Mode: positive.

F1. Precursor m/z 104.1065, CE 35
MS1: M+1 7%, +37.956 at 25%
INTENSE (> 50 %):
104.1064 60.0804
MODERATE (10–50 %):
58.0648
[M]+ of C5H14NO; best candidate, uncertain: Choline, C[N+](C)(C)CCO. Confidence 0.58. Retention time: 442 s.
Peak assignments: 58.0648 = C3H8N+ loss of C2H6O | 60.0804 = C3H10N+ loss of C2H4O | 104.1064 = C5H14NO+ precursor
Chance of each structure for C5H14NO [M]+: Choline, C[N+](C)(C)CCO: 0.58 | other: 0.42

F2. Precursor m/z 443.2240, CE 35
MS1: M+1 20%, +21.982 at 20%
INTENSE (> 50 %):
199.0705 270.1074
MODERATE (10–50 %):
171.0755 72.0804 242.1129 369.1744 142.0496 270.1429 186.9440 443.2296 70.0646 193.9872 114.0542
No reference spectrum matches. No confident formula. Retention time: 443 s.

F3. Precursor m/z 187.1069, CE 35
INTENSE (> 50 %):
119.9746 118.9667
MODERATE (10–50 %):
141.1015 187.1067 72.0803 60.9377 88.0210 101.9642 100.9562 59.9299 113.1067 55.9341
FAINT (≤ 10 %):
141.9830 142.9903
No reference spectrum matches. No confident formula. Mass differences fit CH2O2 to 141.1015. The spectrum may be mixed. Retention time: 444 s.

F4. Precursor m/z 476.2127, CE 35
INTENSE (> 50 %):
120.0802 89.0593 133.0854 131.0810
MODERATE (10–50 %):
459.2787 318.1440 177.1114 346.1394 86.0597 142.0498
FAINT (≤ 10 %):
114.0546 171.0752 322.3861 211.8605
Best ion formula, uncertain: C22H30N5O7+. Confidence 0.70. The spectrum may be mixed. Retention time: 446 s.
Peak assignments: 86.0597 = C4H8NO+ | 89.0593 = C4H9O2+ | 114.0546 = C5H8NO2+ | 120.0802 = C8H10N+ | 131.0810 = C5H11N2O2+ | 133.0854 = C6H13O3+ | 142.0498 = C6H8NO3+ | 171.0752 = C7H11N2O3+ | 177.1114 = C8H17O4+ | 318.1440 = C16H20N3O4+ loss of C6H10N2O3

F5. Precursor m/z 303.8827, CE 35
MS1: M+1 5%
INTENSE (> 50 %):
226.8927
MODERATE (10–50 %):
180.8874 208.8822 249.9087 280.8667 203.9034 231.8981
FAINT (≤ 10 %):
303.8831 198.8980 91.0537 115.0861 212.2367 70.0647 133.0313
Likely inorganic or metal-containing ion. Confidence 0.80. Retention time: 447 s.

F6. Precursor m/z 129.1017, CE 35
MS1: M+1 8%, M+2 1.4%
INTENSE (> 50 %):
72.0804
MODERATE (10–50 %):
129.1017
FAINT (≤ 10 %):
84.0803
Likely formula C6H12N2O ([M+H]+, ion C6H13N2O+). Confidence 0.79. Retention time: 447 s.
Peak assignments: 72.0804 = C4H10N+ loss of C2H3NO | 84.0803 = C5H10N+ loss of CH3NO | 129.1017 = C6H13N2O+ precursor

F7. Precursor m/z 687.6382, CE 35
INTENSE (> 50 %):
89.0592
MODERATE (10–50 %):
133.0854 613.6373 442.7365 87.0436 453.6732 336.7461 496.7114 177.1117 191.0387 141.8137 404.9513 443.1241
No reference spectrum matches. No confident formula. Mass differences fit C2H2O3 to 613.6373. The spectrum may be mixed. Retention time: 447 s.

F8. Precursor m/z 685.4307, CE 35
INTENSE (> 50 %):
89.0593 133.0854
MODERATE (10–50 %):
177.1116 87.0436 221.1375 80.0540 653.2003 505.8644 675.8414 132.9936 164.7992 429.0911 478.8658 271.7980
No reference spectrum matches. No confident formula. The spectrum may be mixed. Retention time: 447 s.

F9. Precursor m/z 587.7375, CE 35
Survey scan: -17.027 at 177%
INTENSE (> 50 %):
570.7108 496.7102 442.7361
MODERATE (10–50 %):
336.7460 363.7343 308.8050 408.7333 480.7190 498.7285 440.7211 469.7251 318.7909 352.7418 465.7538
Likely inorganic or metal-containing ion. Confidence 0.80. Retention time: 448 s.

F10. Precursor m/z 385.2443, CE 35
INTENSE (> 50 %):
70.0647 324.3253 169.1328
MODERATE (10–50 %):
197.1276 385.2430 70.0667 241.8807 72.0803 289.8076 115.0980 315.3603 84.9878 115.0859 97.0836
Best ion formula, uncertain: C18H33N4O5+. Confidence 0.66. Retention time: 448 s.
Peak assignments: 70.0647 = C4H8N+ | 72.0803 = C4H10N+ | 115.0859 = C5H11N2O+ | 115.0980 = C4H11N4+ | 169.1328 = C9H17N2O+ | 197.1276 = C10H17N2O2+ loss of C8H16N2O3 | 385.2430 = C18H33N4O5+ precursor

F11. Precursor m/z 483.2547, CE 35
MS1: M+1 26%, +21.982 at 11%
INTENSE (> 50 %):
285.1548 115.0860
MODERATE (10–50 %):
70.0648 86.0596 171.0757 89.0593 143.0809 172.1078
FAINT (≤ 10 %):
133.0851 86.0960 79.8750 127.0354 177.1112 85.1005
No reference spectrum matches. No confident formula. Retention time: 448 s.

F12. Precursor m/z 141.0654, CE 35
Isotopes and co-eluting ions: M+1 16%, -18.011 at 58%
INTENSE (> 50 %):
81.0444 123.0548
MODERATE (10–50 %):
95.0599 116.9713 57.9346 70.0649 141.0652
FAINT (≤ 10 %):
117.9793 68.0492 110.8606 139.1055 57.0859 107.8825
[M+H]+ of C6H8N2O2; best candidate, uncertain: imidazole propionate, O=C(O)CCc1c[nH]cn1. Class: Azoles. Confidence 0.51. Retention time: 450 s.
Peak assignments: 68.0492 = C4H6N+ loss of C2H3NO2 | 70.0649 = C4H8N+ loss of C2HNO2 | 81.0444 = C4H5N2+ loss of C2H4O2 | 95.0599 = C5H7N2+ loss of CH2O2 | 123.0548 = C6H7N2O+ loss of H2O | 141.0652 = C6H9N2O2+ precursor
Chance of each structure for C6H8N2O2 [M+H]+: imidazole propionate, O=C(O)CCc1c[nH]cn1: 0.51 | 2-(1,2-dihydropyrazin-2-yl)acetic acid, O=C(O)CC1C=NC=CN1: 0.05 | other: 0.44

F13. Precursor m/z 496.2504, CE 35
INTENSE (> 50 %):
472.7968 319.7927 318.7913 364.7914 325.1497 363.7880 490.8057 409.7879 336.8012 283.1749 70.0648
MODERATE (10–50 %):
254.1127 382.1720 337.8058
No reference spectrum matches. No confident formula. The spectrum may be mixed. Retention time: 451 s.

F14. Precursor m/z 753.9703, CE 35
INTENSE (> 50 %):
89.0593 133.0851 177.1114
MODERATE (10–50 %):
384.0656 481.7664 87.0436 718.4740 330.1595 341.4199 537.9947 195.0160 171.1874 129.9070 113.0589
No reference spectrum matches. No confident formula. The spectrum may be mixed. Retention time: 451 s.

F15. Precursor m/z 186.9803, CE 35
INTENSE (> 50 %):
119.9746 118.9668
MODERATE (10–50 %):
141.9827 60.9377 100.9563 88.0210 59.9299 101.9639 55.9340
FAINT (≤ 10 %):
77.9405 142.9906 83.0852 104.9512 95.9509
Likely inorganic or metal-containing ion. Confidence 0.80. Retention time: 452 s.

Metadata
Organism or sample type: Homo sapiens
Acquired on: Obitrap ID-X Tribrid
Study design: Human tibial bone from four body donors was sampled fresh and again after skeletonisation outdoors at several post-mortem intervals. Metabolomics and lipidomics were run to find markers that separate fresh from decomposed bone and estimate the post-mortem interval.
Decomposition stage: Fresh
Material: tibial bone
Time: 2-10 days (fresh, pre-placement)
Method: HILIC, positive ESI, metabolomics
Clinical group: deceased body donor
Project: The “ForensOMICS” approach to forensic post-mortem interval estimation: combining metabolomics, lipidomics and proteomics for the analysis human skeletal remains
